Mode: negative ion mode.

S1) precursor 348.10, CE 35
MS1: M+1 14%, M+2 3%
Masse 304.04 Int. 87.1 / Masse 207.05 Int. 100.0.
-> [M-H]- of C16H19N3O4S; a weak lead is Ampicillin, CC1(C)SC2C(NC(=O)C(N)c3ccccc3)C(=O)N2C1C(=O)O or something close to it. Retention 54.7 min.
Ranked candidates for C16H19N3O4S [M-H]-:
- Ampicillin, CC1(C)SC2C(NC(=O)C(N)c3ccccc3)C(=O)N2C1C(=O)O: 32%
- Penicillin T, CC1(C)SC2C(NC(=O)Cc3ccc(N)cc3)C(=O)N2C1C(=O)O: 4%
- other: 64%

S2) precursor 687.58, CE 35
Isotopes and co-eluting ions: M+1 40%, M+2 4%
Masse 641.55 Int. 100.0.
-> Likely inorganic or metal-containing ion. A better scan would help confirm this. Retention 55.5 min.

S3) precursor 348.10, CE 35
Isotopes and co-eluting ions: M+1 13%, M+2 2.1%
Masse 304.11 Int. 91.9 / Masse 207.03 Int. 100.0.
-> [M-H]- of C16H19N3O4S; a weak lead is Ampicillin, CC1(C)SC2C(NC(=O)C(N)c3ccccc3)C(=O)N2C1C(=O)O or something close to it. A better scan would help confirm this. Retention 55.2 min.
Ranked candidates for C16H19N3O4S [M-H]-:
- Ampicillin, CC1(C)SC2C(NC(=O)C(N)c3ccccc3)C(=O)N2C1C(=O)O: 68%
- Penicillin T, CC1(C)SC2C(NC(=O)Cc3ccc(N)cc3)C(=O)N2C1C(=O)O: 3%
- other: 29%

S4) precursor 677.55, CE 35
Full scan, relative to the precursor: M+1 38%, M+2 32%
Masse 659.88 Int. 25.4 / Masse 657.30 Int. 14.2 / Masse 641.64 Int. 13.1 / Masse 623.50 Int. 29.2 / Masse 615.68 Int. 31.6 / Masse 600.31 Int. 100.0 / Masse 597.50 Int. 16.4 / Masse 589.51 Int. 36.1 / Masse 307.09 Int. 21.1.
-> Likely inorganic or metal-containing ion. Retention 54.4 min.

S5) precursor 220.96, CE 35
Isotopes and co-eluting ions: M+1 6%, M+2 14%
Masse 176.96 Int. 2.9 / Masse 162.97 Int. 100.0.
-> Best ion formula, uncertain: C8H5Cl2O3-. What was isolated is the M+2 isotope of that ion. Retention 54.8 min.

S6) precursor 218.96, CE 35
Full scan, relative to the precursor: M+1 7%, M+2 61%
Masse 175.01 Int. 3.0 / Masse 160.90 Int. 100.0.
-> Best ion formula, uncertain: C8H5Cl2O3-. A better scan would help confirm this. Retention 54.8 min.

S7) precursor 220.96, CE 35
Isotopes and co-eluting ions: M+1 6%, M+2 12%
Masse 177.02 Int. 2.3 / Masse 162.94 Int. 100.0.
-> Best ion formula, uncertain: C8H5Cl2O3-. What was isolated is the M+2 isotope of that ion. Retention 55.6 min.

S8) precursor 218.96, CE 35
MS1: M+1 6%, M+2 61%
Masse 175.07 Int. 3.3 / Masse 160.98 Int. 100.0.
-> Best ion formula, uncertain: C8H5Cl2O3-. Retention 55.5 min.

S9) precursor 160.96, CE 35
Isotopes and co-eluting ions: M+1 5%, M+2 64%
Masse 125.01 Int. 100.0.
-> Composition C6H3Cl2O-; not identified further. A better scan would help confirm this. Retention 56.3 min.

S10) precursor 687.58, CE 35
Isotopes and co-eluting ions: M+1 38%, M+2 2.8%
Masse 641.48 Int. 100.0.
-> Likely inorganic or metal-containing ion. A better scan would help confirm this. Retention 54.8 min.

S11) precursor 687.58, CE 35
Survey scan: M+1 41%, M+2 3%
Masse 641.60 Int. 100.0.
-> Likely inorganic or metal-containing ion. A better scan would help confirm this. Retention 54.5 min.

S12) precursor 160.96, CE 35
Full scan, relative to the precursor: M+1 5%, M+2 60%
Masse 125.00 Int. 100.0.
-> Best ion formula, uncertain: C6H3Cl2O-. Possibly formed in the source. Retention 54.8 min.

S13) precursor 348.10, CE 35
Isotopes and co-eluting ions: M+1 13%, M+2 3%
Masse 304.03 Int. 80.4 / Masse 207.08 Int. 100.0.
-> [M-H]- of C16H19N3O4S; a weak lead is Ampicillin, CC1(C)SC2C(NC(=O)C(N)c3ccccc3)C(=O)N2C1C(=O)O or something close to it. A better scan would help confirm this. Retention 56.5 min.
Ranked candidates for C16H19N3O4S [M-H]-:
- Ampicillin, CC1(C)SC2C(NC(=O)C(N)c3ccccc3)C(=O)N2C1C(=O)O: 56%
- CC1(C)SC2CN(NC(=O)Cc3ccccc3)C(=O)N2C1C(=O)O: 3%
- CC1(C(=O)O)CSC2C(NC(=O)C(N)c3ccccc3)C(=O)N2C1: 3%
- other: 38%

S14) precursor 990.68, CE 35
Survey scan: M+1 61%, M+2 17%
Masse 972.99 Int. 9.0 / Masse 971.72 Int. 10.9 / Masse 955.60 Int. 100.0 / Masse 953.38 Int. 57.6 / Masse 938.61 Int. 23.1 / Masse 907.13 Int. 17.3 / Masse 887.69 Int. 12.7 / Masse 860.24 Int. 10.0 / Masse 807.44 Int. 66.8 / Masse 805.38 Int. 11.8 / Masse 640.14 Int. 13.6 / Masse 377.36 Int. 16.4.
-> Best ion formula, uncertain: C56H97NO11P-. A better scan would help confirm this. Retention 54.5 min.

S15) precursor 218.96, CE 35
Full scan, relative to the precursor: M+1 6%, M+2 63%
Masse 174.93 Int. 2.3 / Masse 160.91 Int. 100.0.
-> Best ion formula, uncertain: C8H5Cl2O3-. A better scan would help confirm this. Retention 54.0 min.

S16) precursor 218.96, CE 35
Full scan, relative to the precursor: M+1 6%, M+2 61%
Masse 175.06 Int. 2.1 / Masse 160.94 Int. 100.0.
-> Best ion formula, uncertain: C8H5Cl2O3-. Retention 56.3 min.

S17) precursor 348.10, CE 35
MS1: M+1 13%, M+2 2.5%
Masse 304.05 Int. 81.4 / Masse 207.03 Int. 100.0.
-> [M-H]- of C16H19N3O4S; a weak lead is Ampicillin, CC1(C)SC2C(NC(=O)C(N)c3ccccc3)C(=O)N2C1C(=O)O or something close to it. A better scan would help confirm this. Retention 55.8 min.
Ranked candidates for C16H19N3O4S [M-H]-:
- Ampicillin, CC1(C)SC2C(NC(=O)C(N)c3ccccc3)C(=O)N2C1C(=O)O: 56%
- CC1(C)SC2CN(NC(=O)Cc3ccccc3)C(=O)N2C1C(=O)O: 6%
- Penicillin T, CC1(C)SC2C(NC(=O)Cc3ccc(N)cc3)C(=O)N2C1C(=O)O: 6%
- cephradine, CC1=C(C(=O)O)N2C(=O)C(NC(=O)C(N)C3=CCC=CC3)C2SC1: 4%
- other: 28%

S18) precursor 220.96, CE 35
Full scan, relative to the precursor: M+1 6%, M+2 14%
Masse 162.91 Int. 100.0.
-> Composition C8H5Cl2O3-; not identified further. What was isolated is the M+2 isotope of that ion. Retention 54.7 min.

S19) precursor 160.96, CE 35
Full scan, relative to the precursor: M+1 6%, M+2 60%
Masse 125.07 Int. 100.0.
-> Best ion formula, uncertain: C6H3Cl2O-. Possibly formed in the source. Retention 55.6 min.

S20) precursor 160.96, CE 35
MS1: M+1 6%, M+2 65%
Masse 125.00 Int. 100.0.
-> Best ion formula, uncertain: C6H3Cl2O-. A better scan would help confirm this. Retention 54.0 min.

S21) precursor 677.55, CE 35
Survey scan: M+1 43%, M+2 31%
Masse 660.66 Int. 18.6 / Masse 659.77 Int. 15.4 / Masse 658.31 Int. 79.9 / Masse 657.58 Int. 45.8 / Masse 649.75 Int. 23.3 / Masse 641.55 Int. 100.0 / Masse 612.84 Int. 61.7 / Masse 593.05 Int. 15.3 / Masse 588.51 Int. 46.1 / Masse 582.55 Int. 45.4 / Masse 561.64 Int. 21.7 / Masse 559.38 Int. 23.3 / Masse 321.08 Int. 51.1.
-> Likely inorganic or metal-containing ion. Retention 55.0 min.

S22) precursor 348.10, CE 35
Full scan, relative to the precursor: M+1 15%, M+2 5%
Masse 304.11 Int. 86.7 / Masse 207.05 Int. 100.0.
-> [M-H]- of C16H19N3O4S; a weak lead is Ampicillin, CC1(C)SC2C(NC(=O)C(N)c3ccccc3)C(=O)N2C1C(=O)O or something close to it. Retention 53.5 min.
Ranked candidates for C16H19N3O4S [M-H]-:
- Ampicillin, CC1(C)SC2C(NC(=O)C(N)c3ccccc3)C(=O)N2C1C(=O)O: 32%
- Penicillin T, CC1(C)SC2C(NC(=O)Cc3ccc(N)cc3)C(=O)N2C1C(=O)O: 8%
- other: 60%

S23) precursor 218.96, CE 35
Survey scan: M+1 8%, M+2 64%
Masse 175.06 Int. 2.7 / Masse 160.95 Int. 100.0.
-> Composition C8H5Cl2O3-; not identified further. A better scan would help confirm this. Retention 53.3 min.

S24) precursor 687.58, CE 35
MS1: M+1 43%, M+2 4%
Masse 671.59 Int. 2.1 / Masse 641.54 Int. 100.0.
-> Likely inorganic or metal-containing ion. A better scan would help confirm this. Retention 56.3 min.

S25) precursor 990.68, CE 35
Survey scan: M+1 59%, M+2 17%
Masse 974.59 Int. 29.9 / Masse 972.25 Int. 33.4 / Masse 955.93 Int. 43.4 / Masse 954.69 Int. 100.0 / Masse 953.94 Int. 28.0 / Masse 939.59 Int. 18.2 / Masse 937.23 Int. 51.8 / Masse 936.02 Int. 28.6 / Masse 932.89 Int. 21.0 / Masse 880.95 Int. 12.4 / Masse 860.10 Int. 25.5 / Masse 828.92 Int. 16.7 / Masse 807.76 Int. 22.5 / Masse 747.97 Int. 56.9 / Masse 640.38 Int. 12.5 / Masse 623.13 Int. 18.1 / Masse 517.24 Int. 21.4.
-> Best ion formula, uncertain: C56H97NO11P-. A better scan would help confirm this. Retention 55.9 min.

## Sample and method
Listed for the study as a whole: Jatropha curcas, blank sample
MS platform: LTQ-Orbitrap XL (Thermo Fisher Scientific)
Sample metadata: organism: Jatropha curcas; isolate: KDRI2022_SE15_JC0001; dev stage: stage 1 (female flower-buds); tissue: fruit
Dataset: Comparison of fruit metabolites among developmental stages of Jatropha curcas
